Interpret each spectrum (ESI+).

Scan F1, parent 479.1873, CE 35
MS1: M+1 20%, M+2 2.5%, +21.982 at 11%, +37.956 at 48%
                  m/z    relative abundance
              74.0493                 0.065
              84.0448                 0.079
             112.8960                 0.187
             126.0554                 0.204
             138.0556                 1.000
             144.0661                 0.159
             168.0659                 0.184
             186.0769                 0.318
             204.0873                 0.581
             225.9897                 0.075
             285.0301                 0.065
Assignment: Fragments: 204.0873 C8H14NO5+, 186.0769 C8H12NO4+, 138.0556 C7H8NO2+, 126.0554 C6H8NO2+. [M+H-H2O]+ of C19H32N2O13; probably (NAG)(NAM)-None, CC(=O)NC1C(OC2C(CO)OC(O)C(NC(C)=O)C2OC(C)C(=O)O)OC(CO)C(O)C1O or a near isomer. tR 306 s.
Ranked candidates: (NAG)(NAM)-None, CC(=O)NC1C(OC2C(CO)OC(O)C(NC(C)=O)C2OC(C)C(=O)O)OC(CO)C(O)C1O as [M+H-H2O]+, p=48%; (NAG)(anNAM)-None, CC(=O)NC1C(OC2C3COC(O3)C(NC(C)=O)C2OC(C)C(=O)O)OC(CO)C(O)C1O as [M+H]+, p=7%; beta-MurNAc-(1->4)-GlcpNAc, CC(=O)NC1C(O)OC(CO)C(OC2OC(CO)C(O)C(OC(C)C(=O)O)C2NC(C)=O)C1O as [M+H-H2O]+, p=7%; CC(=O)NC1C(OC(=O)C(C)OC2C(O)C(CO)OC(O)C2NC(C)=O)OC(CO)C(O)C1O as [M+H-H2O]+, p=3%; something else, p=35%

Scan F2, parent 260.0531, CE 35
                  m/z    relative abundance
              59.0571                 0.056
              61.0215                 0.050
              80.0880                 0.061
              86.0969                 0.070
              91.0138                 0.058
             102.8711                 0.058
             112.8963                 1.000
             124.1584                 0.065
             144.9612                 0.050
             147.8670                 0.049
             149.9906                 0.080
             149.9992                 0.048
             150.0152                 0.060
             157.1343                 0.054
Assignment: Formula: undetermined. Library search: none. The spectrum may be mixed. tR 305 s.

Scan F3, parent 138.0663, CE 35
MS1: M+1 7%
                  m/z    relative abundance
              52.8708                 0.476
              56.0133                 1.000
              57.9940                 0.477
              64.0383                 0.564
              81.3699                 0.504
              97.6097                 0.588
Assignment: Composition C6H8N3O+; not identified further. Some main peaks are unassigned, so the spectrum may be mixed. tR 306 s.

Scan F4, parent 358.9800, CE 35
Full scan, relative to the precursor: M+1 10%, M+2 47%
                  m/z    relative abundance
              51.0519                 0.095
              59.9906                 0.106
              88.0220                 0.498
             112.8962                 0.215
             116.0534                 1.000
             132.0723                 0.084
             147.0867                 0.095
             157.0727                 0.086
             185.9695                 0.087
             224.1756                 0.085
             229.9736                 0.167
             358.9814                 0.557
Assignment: Probably not a sample metabolite as such: aluminium adduct ion, AlC15H8O7S+. tR 310 s.

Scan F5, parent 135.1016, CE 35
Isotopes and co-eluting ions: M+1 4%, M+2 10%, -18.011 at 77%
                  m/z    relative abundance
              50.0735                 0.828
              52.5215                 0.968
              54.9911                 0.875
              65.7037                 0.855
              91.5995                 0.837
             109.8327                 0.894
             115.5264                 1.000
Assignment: Composition C6H15O3+; not identified further. A better scan would help confirm this. Some main peaks are unassigned, so the spectrum may be mixed. tR 303 s.

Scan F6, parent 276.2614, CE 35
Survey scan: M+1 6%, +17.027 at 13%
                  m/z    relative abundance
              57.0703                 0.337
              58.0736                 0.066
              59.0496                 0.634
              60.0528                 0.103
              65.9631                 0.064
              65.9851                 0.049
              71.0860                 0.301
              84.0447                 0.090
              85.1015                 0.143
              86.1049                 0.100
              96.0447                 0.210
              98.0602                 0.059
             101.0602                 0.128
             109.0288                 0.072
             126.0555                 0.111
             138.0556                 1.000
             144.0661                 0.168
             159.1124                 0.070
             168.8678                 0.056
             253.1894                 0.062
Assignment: Composition C16H35O3+; not identified further. What was isolated is the M+1 isotope of that ion. tR 302 s.

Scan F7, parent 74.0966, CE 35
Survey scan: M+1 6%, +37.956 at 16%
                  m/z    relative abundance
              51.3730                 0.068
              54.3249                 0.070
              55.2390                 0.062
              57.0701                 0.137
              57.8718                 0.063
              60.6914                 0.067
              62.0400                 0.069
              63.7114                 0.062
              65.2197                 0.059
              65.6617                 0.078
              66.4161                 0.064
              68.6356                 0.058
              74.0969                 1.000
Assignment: Mass differences fit NH3 to 57.0701. Composition C4H12N+; not identified further. A better scan would help confirm this. tR 306 s.

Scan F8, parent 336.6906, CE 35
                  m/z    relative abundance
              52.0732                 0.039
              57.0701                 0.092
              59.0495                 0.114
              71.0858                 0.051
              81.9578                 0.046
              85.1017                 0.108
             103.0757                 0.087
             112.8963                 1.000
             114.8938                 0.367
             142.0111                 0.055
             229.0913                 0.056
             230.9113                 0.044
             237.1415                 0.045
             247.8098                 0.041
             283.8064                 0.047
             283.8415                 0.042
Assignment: Likely inorganic or metal-containing ion. tR 310 s.

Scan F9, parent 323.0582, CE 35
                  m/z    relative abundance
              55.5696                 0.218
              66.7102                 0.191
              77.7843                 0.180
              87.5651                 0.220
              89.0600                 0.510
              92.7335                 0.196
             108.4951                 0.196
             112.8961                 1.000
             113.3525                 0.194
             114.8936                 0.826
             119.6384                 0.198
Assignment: Likely inorganic or metal-containing ion. A better scan would help confirm this. The spectrum may be mixed. tR 308 s.

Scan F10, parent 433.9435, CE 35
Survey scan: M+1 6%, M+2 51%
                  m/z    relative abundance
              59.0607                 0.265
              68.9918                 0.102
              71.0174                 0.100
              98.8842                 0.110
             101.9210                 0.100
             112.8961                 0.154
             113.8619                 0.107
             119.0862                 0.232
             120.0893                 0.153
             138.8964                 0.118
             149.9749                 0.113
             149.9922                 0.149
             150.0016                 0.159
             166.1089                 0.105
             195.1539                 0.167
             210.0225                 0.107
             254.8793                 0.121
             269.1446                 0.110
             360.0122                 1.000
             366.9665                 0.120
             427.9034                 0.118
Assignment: Formula: undetermined. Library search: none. tR 301 s.

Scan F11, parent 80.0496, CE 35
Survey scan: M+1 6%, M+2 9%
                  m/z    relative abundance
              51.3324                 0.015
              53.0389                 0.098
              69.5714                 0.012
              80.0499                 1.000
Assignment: Mass differences fit HCN to 53.0389. Composition C5H6N+; not identified further. A better scan would help confirm this. tR 308 s.

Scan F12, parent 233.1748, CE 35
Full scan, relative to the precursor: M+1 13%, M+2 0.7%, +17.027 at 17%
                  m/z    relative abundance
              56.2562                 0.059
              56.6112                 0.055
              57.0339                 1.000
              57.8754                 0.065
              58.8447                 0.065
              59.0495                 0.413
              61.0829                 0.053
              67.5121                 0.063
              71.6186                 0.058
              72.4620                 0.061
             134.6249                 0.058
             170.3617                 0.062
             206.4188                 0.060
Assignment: Fragment formulas: 59.0495 C3H7O+, 57.0339 C3H5O+. Composition C12H25O4+; not identified further. tR 307 s.
Ranked candidates: 3-[3-(3-prop-2-enoxypropoxy)propoxy]propan-1-ol, C=CCOCCCOCCCOCCCO as [M+H]+, p=5%; Tetrapropylene glycol, CC(O)COC(C)COC(C)COC(C)CO as [M+H-H2O]+, p=5%; CC=COC(C)COCC(C)OCC(C)O as [M+H]+ (in silico), p=4%; something else, p=86%

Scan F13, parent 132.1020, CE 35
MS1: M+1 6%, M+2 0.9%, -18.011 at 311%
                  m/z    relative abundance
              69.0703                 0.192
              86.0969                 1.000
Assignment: Mass differences fit CH2O2 to 86.0969. Main product ions: 86.0969 C5H12N+, 69.0703 C5H9+. C6H14NO2+; most likely C6H13NO2 as [M+H]+. No structure assigned. tR 311 s.
Ranked candidates for C6H13NO2 [M+H]+: Isoleucine, CCC(C)C(N)C(=O)O, p=43%; Leucine, CC(C)CC(N)C(=O)O, p=15%; 2-hydroxy-3-methylpentanamide, CCC(C)C(O)C(N)=O, p=9%; Norleucine, CCCCC(N)C(=O)O, p=6%; something else, p=27%

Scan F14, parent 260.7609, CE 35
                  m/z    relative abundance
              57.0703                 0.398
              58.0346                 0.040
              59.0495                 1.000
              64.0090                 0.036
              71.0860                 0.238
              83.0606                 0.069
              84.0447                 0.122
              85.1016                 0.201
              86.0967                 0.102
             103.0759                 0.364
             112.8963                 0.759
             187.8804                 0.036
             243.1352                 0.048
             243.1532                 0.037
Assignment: Formula: undetermined. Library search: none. The spectrum may be mixed. tR 310 s.

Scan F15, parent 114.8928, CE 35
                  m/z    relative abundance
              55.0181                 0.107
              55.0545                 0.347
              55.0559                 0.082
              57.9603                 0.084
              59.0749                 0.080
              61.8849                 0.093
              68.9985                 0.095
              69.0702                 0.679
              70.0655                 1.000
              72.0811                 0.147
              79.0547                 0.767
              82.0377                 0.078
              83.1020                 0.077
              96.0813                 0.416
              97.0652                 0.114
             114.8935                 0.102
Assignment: Formula: undetermined. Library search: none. The spectrum may be mixed. tR 308 s.

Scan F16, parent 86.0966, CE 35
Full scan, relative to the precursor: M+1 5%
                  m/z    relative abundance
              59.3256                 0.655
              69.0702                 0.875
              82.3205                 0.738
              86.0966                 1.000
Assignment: Mass differences fit NH3 to 69.0702. Composition C5H12N+; not identified further. A better scan would help confirm this. tR 307 s.

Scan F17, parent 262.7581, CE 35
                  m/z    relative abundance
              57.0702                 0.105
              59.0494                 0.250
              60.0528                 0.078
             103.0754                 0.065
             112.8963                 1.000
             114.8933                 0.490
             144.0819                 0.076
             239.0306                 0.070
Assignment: Formula: undetermined. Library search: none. The spectrum may be mixed. tR 310 s.

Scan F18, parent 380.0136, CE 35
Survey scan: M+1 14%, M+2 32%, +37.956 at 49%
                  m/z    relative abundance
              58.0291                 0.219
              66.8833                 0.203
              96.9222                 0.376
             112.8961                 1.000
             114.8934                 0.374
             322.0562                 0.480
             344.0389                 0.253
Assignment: Mass differences fit HCl to 344.0389. Formula: undetermined. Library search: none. tR 303 s.

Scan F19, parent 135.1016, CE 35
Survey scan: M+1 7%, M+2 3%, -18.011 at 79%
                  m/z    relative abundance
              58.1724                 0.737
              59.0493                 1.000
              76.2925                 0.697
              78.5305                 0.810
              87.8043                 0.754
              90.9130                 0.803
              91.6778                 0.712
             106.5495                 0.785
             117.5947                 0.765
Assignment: Composition C6H15O3+; not identified further. A better scan would help confirm this. Some main peaks are unassigned, so the spectrum may be mixed. tR 309 s.

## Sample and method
Organism: Vibrio cholerae
MS platform: Thermo Fusion Orbitrap
Study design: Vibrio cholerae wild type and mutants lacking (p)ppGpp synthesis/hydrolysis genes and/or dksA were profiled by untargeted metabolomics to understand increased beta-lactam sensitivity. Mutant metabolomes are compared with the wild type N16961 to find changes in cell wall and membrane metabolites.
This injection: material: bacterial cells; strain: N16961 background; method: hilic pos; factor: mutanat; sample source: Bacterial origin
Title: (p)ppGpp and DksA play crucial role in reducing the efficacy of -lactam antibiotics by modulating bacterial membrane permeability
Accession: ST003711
